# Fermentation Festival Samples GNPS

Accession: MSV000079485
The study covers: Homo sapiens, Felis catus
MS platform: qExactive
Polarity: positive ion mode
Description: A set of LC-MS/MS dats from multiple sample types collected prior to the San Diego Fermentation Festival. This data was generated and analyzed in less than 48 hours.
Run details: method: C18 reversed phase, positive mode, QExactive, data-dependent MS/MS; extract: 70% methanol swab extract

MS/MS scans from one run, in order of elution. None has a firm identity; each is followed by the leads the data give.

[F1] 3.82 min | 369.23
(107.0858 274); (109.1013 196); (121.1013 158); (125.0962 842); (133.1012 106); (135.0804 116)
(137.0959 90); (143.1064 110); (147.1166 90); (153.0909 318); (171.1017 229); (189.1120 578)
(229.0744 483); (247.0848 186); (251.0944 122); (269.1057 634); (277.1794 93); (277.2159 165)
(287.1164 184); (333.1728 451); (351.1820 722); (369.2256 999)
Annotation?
Small ions: 147.1166 C11H15+, 143.1064 C8H15O2+, 137.0959 C9H13O+, 135.0804 C9H11O+, 133.1012 C10H13+, 125.0962 C8H13O+, 109.1013 C8H13+, 107.0858 C8H11+. Formula: undetermined. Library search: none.

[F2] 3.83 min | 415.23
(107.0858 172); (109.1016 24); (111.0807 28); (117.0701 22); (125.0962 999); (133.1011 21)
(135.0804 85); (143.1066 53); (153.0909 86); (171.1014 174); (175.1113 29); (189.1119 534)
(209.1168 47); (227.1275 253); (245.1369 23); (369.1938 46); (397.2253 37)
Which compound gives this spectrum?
Small ions: 171.1014 C9H15O3+, 143.1066 C8H15O2+, 135.0804 C9H11O+, 125.0962 C8H13O+, 107.0858 C8H11+. Formula: undetermined. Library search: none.

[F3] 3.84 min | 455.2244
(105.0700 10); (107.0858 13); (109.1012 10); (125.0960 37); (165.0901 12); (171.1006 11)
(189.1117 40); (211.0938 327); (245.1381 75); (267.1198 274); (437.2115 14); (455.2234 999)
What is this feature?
Small ions: 125.0960 C8H13O+. Formula: undetermined. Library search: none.

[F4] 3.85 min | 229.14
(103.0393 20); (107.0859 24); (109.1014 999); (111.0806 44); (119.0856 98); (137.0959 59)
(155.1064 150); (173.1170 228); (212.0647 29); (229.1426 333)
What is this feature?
Small ions: 155.1064 C9H15O2+. Formula: undetermined. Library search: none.

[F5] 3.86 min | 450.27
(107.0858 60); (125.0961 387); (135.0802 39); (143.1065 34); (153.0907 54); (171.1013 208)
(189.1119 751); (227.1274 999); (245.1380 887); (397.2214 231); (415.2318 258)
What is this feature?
Small ions: 125.0961 C8H13O+, 107.0858 C8H11+. Formula: undetermined. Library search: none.

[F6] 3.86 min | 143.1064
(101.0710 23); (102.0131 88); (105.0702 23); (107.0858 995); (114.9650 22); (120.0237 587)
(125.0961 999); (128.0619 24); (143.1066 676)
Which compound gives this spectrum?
Small ions: 125.0961 C8H13O+. Formula: undetermined. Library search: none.

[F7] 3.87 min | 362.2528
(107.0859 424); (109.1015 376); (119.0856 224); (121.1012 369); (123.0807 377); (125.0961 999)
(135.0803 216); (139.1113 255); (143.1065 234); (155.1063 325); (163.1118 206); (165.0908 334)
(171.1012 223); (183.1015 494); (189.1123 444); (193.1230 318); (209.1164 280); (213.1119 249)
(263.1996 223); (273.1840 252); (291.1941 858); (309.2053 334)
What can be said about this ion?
Small ions: 163.1118 C11H15O+, 143.1065 C8H15O2+, 135.0803 C9H11O+, 125.0961 C8H13O+, 123.0807 C8H11O+, 119.0856 C9H11+, 109.1015 C8H13+, 107.0859 C8H11+. Formula: undetermined. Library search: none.

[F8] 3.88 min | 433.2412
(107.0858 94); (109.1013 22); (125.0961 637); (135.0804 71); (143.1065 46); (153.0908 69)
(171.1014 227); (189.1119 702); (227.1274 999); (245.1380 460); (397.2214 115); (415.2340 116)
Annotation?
Probably not a sample metabolite as such: magnesium adduct ion, MgC18H39N3O5S+.

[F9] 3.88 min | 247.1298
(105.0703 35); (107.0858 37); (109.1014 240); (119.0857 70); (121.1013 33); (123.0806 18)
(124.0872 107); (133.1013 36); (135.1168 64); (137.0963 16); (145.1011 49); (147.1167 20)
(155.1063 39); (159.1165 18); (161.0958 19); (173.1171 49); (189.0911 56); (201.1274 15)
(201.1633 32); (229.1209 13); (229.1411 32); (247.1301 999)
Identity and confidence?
Small ions: 173.1171 C9H17O3+, 147.1167 C11H15+, 137.0963 C9H13O+, 135.1168 C10H15+, 133.1013 C10H13+, 123.0806 C8H11O+, 119.0857 C9H11+, 109.1014 C8H13+, 107.0858 C8H11+, 105.0703 C8H9+. Formula: undetermined. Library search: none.

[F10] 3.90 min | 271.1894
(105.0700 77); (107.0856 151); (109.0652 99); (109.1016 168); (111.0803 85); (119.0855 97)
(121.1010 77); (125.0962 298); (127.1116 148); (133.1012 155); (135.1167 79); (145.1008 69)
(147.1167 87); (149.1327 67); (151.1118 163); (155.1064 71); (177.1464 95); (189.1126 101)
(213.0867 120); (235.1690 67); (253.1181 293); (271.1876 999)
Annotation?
Small ions: 155.1064 C9H15O2+, 151.1118 C10H15O+, 149.1327 C11H17+, 135.1167 C10H15+, 127.1116 C8H15O+, 125.0962 C8H13O+, 111.0803 C7H11O+, 109.1016 C8H13+, 109.0652 C7H9O+, 107.0856 C8H11+. Formula: undetermined. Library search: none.

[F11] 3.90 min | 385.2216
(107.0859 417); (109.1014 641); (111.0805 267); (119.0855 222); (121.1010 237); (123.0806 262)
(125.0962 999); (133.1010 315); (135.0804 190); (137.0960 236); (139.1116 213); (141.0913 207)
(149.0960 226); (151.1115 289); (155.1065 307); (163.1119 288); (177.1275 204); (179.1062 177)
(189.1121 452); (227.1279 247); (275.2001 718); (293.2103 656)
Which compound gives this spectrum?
Small ions: 163.1119 C11H15O+, 155.1065 C9H15O2+, 151.1115 C10H15O+, 149.0960 C10H13O+, 141.0913 C8H13O2+, 139.1116 C9H15O+, 137.0960 C9H13O+, 135.0804 C9H11O+, 133.1010 C10H13+, 125.0962 C8H13O+, 123.0806 C8H11O+, 119.0855 C9H11+, 111.0805 C7H11O+, 109.1014 C8H13+, 107.0859 C8H11+. Formula: undetermined. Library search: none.

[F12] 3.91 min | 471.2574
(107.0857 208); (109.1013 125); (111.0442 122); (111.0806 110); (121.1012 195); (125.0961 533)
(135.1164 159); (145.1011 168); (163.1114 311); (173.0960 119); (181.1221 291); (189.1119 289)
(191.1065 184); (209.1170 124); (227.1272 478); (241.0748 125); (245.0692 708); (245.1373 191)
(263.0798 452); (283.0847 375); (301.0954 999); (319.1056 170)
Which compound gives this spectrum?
Small ions: 145.1011 C11H13+, 135.1164 C10H15+, 125.0961 C8H13O+, 111.0806 C7H11O+, 111.0442 C6H7O2+, 109.1013 C8H13+, 107.0857 C8H11+. Formula: undetermined. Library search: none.

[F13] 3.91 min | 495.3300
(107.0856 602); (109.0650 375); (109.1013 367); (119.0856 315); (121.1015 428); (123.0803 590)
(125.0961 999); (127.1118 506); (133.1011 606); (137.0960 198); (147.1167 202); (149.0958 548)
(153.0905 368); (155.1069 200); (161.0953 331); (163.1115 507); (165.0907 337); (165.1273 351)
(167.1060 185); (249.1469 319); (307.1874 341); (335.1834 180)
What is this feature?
Small ions: 165.1273 C11H17O+, 163.1115 C11H15O+, 155.1069 C9H15O2+, 149.0958 C10H13O+, 147.1167 C11H15+, 137.0960 C9H13O+, 133.1011 C10H13+, 127.1118 C8H15O+, 125.0961 C8H13O+, 123.0803 C8H11O+, 119.0856 C9H11+, 109.1013 C8H13+, 109.0650 C7H9O+, 107.0856 C8H11+. Formula: undetermined. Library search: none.

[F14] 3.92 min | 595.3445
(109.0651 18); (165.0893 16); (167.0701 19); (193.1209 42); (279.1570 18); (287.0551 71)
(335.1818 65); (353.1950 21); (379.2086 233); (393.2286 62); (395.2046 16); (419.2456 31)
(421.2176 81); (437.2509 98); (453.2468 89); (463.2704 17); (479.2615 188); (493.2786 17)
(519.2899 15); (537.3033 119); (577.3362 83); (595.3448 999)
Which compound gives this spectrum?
Small ions: 109.0651 C7H9O+. Formula: undetermined. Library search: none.

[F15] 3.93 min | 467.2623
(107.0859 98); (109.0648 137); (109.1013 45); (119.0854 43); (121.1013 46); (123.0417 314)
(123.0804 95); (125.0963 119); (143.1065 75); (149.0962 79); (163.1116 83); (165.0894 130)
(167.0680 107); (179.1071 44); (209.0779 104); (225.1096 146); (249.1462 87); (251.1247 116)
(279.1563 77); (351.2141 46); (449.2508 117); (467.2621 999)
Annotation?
Small ions: 163.1116 C11H15O+, 149.0962 C10H13O+, 143.1065 C8H15O2+, 125.0963 C8H13O+, 123.0804 C8H11O+, 119.0854 C9H11+, 109.1013 C8H13+, 109.0648 C7H9O+, 107.0859 C8H11+. Formula: undetermined. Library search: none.

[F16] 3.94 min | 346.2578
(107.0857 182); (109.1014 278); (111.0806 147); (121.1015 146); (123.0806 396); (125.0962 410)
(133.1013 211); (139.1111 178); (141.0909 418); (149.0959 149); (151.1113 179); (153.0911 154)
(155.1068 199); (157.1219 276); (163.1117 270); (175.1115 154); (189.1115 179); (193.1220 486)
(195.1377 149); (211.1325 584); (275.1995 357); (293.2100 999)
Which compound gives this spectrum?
Small ions: 155.1068 C9H15O2+, 141.0909 C8H13O2+, 133.1013 C10H13+, 125.0962 C8H13O+, 123.0806 C8H11O+, 111.0806 C7H11O+, 109.1014 C8H13+, 107.0857 C8H11+. Formula: undetermined. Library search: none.

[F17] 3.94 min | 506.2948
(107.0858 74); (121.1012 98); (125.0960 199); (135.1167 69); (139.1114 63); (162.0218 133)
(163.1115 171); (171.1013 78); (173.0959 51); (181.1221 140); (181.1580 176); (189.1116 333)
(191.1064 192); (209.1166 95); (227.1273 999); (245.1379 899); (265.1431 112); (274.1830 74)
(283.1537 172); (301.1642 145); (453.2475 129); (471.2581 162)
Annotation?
Small ions: 163.1115 C11H15O+, 135.1167 C10H15+, 125.0960 C8H13O+, 107.0858 C8H11+. Formula: undetermined. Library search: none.

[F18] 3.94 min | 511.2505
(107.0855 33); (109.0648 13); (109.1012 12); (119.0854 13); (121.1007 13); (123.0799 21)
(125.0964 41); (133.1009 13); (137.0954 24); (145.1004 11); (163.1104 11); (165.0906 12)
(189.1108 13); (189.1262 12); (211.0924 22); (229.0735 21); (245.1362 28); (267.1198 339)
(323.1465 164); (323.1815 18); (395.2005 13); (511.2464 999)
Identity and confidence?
Small ions: 125.0964 C8H13O+, 107.0855 C8H11+. Formula: undetermined. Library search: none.

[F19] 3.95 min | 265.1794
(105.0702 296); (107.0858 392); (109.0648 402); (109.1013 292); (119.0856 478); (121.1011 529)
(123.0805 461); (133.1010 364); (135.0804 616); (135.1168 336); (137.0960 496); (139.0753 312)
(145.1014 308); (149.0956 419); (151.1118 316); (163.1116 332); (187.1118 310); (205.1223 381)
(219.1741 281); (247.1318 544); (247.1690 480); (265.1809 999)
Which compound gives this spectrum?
Small ions: 163.1116 C11H15O+, 151.1118 C10H15O+, 145.1014 C11H13+, 137.0960 C9H13O+, 135.1168 C10H15+, 135.0804 C9H11O+, 133.1010 C10H13+, 123.0805 C8H11O+, 119.0856 C9H11+, 109.1013 C8H13+, 109.0648 C7H9O+, 107.0858 C8H11+, 105.0702 C8H9+. Formula: undetermined. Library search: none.

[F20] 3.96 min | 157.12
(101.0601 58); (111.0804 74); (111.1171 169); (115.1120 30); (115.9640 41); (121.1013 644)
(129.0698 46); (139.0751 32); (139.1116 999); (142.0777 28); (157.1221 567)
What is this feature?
Small ions: 111.0804 C7H11O+. Formula: undetermined. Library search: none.

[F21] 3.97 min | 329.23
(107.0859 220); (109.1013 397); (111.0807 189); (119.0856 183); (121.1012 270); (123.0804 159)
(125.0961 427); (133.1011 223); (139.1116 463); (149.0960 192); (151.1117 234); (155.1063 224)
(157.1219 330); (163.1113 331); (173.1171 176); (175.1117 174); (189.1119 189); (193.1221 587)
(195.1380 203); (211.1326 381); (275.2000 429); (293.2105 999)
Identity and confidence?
Small ions: 133.1011 C10H13+, 125.0961 C8H13O+, 123.0804 C8H11O+, 119.0856 C9H11+, 111.0807 C7H11O+, 109.1013 C8H13+, 107.0859 C8H11+. Formula: undetermined. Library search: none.

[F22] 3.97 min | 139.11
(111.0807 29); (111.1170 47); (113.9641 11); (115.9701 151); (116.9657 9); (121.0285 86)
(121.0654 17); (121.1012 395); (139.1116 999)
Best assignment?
Small ions: 111.1170 C8H15+. Formula: undetermined. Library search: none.
